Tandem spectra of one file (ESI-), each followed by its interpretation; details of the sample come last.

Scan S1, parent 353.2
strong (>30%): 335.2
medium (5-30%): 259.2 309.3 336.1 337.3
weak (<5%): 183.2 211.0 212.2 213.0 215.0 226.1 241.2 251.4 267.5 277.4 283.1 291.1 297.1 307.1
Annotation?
Best ion formula, uncertain: C23H29O3-. This spectrum alone may not be enough to confirm it. Retention 92.4 min. Collision energy 35.

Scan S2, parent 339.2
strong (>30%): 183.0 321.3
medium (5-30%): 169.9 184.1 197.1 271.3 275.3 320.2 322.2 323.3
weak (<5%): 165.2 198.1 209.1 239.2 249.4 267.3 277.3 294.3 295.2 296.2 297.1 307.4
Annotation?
Best ion formula, uncertain: C23H31O2-. This spectrum alone may not be enough to confirm it. Retention 92.5 min. Collision energy 35.

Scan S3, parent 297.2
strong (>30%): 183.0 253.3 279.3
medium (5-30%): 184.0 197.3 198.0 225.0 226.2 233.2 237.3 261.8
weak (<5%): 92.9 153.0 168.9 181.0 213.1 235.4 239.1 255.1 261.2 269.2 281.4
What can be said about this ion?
Best ion formula, uncertain: C18H33O3-. This spectrum alone may not be enough to confirm it. Retention 92.6 min. Collision energy 35.

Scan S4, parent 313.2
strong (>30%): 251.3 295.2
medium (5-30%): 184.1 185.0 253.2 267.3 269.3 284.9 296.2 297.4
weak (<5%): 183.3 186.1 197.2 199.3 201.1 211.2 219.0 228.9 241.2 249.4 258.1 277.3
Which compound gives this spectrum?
Best ion formula, uncertain: C18H33O4-. This spectrum alone may not be enough to confirm it. Retention 92.9 min. Collision energy 35.

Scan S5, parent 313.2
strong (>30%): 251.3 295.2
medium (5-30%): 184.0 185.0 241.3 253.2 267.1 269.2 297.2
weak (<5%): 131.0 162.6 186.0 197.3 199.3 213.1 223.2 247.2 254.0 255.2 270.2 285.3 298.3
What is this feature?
Best ion formula, uncertain: C18H33O4-. This spectrum alone may not be enough to confirm it. Retention 93.6 min. Collision energy 35.

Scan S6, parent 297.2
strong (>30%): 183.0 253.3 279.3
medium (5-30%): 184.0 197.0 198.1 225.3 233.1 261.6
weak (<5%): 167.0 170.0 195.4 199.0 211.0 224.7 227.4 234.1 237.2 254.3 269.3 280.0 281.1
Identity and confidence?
Best ion formula, uncertain: C18H33O3-. This spectrum alone may not be enough to confirm it. Retention 93.6 min. Collision energy 35.

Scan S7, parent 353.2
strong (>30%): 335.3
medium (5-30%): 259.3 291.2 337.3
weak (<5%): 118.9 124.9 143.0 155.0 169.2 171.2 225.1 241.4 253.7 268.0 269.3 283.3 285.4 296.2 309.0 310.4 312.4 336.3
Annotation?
Best ion formula, uncertain: C23H29O3-. This spectrum alone may not be enough to confirm it. Retention 93.8 min. Collision energy 35.

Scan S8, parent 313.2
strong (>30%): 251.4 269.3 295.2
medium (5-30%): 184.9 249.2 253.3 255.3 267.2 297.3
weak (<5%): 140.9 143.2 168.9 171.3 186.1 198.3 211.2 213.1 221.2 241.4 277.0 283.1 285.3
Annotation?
Best ion formula, uncertain: C18H33O4-. This spectrum alone may not be enough to confirm it. Retention 94.1 min. Collision energy 35.

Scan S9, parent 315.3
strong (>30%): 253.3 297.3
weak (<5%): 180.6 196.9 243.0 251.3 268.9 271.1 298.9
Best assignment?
Best ion formula, uncertain: C18H35O4-. This spectrum alone may not be enough to confirm it. Retention 94.3 min. Collision energy 35.

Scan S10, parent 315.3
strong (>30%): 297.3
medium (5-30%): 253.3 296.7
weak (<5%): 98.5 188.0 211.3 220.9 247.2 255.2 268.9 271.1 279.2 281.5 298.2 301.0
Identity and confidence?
Best ion formula, uncertain: C18H35O4-. This spectrum alone may not be enough to confirm it. Retention 94.3 min. Collision energy 35.

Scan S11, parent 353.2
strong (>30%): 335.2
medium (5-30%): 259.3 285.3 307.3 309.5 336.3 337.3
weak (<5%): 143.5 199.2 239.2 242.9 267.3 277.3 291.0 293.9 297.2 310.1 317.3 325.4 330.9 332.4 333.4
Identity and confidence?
Best ion formula, uncertain: C23H29O3-. This spectrum alone may not be enough to confirm it. Retention 94.3 min. Collision energy 35.

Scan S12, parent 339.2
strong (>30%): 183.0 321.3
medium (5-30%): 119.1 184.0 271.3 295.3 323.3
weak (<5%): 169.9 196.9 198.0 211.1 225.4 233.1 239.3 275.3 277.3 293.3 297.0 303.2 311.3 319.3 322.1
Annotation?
Best ion formula, uncertain: C23H31O2-. This spectrum alone may not be enough to confirm it. Retention 94.4 min. Collision energy 35.

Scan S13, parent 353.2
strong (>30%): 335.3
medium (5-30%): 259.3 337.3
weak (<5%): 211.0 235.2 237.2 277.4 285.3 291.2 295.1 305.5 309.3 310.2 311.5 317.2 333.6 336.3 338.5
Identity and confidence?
Best ion formula, uncertain: C23H29O3-. This spectrum alone may not be enough to confirm it. Retention 94.4 min. Collision energy 35.

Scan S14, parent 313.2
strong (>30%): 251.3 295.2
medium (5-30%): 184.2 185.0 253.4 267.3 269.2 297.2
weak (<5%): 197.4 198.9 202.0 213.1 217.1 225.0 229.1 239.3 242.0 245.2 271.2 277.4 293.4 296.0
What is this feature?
Best ion formula, uncertain: C18H33O4-. This spectrum alone may not be enough to confirm it. Retention 94.7 min. Collision energy 35.

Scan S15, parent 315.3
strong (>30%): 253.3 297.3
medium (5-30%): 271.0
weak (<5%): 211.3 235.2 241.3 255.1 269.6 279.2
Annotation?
Best ion formula, uncertain: C18H35O4-. This spectrum alone may not be enough to confirm it. Retention 94.7 min. Collision energy 35.

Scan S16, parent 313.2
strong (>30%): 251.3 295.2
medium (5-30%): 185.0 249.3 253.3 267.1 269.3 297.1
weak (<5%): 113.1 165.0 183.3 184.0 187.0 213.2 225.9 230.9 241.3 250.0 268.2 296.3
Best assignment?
Best ion formula, uncertain: C18H33O4-. This spectrum alone may not be enough to confirm it. Retention 94.8 min. Collision energy 35.

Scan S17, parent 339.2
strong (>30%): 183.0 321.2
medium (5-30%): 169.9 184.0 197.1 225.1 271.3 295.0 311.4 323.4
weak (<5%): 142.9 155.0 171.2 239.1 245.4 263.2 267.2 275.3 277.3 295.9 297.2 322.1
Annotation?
Best ion formula, uncertain: C23H31O2-. This spectrum alone may not be enough to confirm it. Retention 94.9 min. Collision energy 35.

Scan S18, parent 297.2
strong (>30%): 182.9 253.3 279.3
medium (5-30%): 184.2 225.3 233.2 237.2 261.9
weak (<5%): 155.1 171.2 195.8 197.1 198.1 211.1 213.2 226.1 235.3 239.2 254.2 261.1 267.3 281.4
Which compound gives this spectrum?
Best ion formula, uncertain: C18H33O3-. This spectrum alone may not be enough to confirm it. Retention 95.0 min. Collision energy 35.

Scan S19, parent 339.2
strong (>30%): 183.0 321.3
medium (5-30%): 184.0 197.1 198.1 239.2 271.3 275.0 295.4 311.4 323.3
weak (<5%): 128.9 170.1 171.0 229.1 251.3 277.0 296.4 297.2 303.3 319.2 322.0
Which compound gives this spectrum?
Best ion formula, uncertain: C23H31O2-. This spectrum alone may not be enough to confirm it. Retention 95.3 min. Collision energy 35.

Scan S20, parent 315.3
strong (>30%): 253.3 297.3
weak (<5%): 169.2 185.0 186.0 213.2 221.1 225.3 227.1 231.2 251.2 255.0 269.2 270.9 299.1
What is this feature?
Best ion formula, uncertain: C18H35O4-. This spectrum alone may not be enough to confirm it. Retention 95.3 min. Collision energy 35.

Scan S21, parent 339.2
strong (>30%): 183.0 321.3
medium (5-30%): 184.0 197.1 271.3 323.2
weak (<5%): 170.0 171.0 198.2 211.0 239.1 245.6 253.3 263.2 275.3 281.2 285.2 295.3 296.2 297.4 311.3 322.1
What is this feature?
Best ion formula, uncertain: C23H31O2-. This spectrum alone may not be enough to confirm it. Retention 95.9 min. Collision energy 35.

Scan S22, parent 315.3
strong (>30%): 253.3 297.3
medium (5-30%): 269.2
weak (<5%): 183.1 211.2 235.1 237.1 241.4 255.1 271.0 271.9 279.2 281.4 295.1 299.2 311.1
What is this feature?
Best ion formula, uncertain: C18H35O4-. This spectrum alone may not be enough to confirm it. Retention 96.3 min. Collision energy 35.

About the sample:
Acquired on: LTQ-FT (Thermo Fisher Scientific)
Sample metadata: blank injection
Dataset: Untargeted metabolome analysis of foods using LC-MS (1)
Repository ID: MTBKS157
